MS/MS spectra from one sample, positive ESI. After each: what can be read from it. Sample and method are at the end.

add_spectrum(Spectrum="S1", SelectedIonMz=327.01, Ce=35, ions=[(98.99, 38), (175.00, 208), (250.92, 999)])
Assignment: Reads as inorganic or metal-containing ion. A better scan would help confirm this. Eluted at 36.3 min.

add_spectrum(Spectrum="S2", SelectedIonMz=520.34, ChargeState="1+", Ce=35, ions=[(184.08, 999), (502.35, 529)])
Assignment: Tentative composition C26H51NO7P+. A better scan would help confirm this. Eluted at 38.7 min.

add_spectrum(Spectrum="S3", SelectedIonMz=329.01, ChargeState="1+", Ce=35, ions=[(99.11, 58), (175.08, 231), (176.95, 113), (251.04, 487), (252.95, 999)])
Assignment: Reads as inorganic or metal-containing ion. A better scan would help confirm this. Eluted at 36.2 min.

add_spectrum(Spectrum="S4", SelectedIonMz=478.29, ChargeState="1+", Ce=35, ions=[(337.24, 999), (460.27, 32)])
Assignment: Tentative composition C23H45NO7P+. A better scan would help confirm this. Eluted at 37.1 min.

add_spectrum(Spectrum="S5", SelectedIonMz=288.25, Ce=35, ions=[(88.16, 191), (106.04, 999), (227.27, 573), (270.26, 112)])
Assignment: Tentative composition C16H34NO3+. A better scan would help confirm this. Eluted at 37.8 min.

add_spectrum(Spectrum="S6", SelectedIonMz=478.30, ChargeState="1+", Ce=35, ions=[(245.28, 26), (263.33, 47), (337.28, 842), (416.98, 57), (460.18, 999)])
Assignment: Tentative composition C23H45NO7P+. A better scan would help confirm this. Eluted at 37.8 min.

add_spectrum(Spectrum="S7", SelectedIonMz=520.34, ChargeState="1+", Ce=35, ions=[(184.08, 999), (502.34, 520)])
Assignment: Tentative composition C26H51NO7P+. A better scan would help confirm this. Eluted at 38.7 min.

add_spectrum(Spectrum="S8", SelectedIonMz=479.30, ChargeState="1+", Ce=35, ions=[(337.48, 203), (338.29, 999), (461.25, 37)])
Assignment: Tentative composition C23H45NO7P+. What was isolated is the M+1 isotope of that ion. Eluted at 37.2 min.

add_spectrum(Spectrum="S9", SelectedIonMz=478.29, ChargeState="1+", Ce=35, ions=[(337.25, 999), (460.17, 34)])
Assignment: Tentatively the lipid LPE 18:2 (C23H44NO7P, [M+H]+). A better scan would help confirm this. Eluted at 37.0 min.

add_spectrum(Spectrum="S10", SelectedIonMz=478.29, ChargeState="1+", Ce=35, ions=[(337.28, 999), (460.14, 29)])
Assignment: Tentative composition C23H45NO7P+. A better scan would help confirm this. Eluted at 37.1 min.

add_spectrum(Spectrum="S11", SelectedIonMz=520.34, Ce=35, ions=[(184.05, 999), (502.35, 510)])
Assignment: Tentative composition C26H51NO7P+. A better scan would help confirm this. Eluted at 38.6 min.

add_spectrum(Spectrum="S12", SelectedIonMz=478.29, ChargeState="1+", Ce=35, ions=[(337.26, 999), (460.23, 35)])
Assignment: Tentative composition C23H45NO7P+. A better scan would help confirm this. Eluted at 37.1 min.

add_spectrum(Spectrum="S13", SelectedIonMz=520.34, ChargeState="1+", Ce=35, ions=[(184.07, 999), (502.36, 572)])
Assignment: Tentative composition C26H51NO7P+. A better scan would help confirm this. Eluted at 38.7 min.

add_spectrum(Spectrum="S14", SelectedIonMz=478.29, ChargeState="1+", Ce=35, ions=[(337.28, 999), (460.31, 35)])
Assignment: Tentative composition C23H45NO7P+. A better scan would help confirm this. Eluted at 37.2 min.

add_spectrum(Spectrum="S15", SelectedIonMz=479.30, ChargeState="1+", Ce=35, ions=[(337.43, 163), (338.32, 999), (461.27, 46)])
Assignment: Tentative composition C23H45NO7P+. What was isolated is the M+1 isotope of that ion. Eluted at 37.2 min.

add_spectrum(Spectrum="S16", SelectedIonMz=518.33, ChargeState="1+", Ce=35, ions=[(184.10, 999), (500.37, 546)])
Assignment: Ion formula C26H49NO7P+; adduct and structure open. A better scan would help confirm this. Eluted at 36.1 min.

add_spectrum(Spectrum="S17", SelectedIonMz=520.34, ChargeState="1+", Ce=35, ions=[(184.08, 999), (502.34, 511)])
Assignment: Tentative composition C26H51NO7P+. A better scan would help confirm this. Eluted at 38.8 min.

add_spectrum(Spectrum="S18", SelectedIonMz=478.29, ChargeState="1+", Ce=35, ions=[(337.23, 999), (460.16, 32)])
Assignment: Tentative composition C23H45NO7P+. A better scan would help confirm this. Eluted at 37.2 min.

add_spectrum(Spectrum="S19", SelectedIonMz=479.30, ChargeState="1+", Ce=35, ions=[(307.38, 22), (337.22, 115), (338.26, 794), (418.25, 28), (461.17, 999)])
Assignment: Tentative composition C23H45NO7P+. What was isolated is the M+1 isotope of that ion. Eluted at 37.8 min.

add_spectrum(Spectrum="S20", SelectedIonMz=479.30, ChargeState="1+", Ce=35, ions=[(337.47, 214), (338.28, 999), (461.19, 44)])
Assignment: Tentative composition C23H45NO7P+. What was isolated is the M+1 isotope of that ion. Eluted at 37.1 min.

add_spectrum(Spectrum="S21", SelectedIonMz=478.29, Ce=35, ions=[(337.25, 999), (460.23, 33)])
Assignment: Tentative composition C23H45NO7P+. A better scan would help confirm this. Eluted at 37.0 min.

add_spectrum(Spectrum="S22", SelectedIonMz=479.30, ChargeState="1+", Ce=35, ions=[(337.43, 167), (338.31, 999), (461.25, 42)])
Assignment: Tentative composition C23H45NO7P+. What was isolated is the M+1 isotope of that ion. Eluted at 37.1 min.

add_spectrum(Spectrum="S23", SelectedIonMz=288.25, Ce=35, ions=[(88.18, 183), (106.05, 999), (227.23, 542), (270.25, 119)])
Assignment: Tentative composition C16H34NO3+. A better scan would help confirm this. Eluted at 37.7 min.

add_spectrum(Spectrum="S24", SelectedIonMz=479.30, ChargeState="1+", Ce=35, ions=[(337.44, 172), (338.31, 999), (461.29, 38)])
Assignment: Tentative composition C23H45NO7P+. What was isolated is the M+1 isotope of that ion. Eluted at 37.1 min.

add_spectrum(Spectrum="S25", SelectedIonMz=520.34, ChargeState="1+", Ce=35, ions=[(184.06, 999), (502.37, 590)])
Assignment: Tentatively the lipid LPC 18:2 (C26H50NO7P, [M+H]+). A better scan would help confirm this. Eluted at 38.8 min.

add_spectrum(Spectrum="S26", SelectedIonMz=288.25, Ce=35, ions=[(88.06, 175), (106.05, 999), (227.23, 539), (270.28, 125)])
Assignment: Tentative composition C16H34NO3+. A better scan would help confirm this. Eluted at 37.7 min.

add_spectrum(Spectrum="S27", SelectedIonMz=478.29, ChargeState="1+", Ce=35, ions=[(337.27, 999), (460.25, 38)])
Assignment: Tentative composition C23H45NO7P+. A better scan would help confirm this. Eluted at 37.1 min.

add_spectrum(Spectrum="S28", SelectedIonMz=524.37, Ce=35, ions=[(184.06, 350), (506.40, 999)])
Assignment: Tentative composition C26H55NO7P+. A better scan would help confirm this. Eluted at 38.7 min.

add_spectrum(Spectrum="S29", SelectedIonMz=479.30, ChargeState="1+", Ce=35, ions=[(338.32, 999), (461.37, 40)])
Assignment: Tentative composition C23H45NO7P+. What was isolated is the M+1 isotope of that ion. Eluted at 37.2 min.

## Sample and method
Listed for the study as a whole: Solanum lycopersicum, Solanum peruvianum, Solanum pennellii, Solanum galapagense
Instrument: LTQ-FT (Thermo Fisher Scientific)
Run details: tissue: fruit; organism: Solanum pennellii; cultivar: LA0716
Study: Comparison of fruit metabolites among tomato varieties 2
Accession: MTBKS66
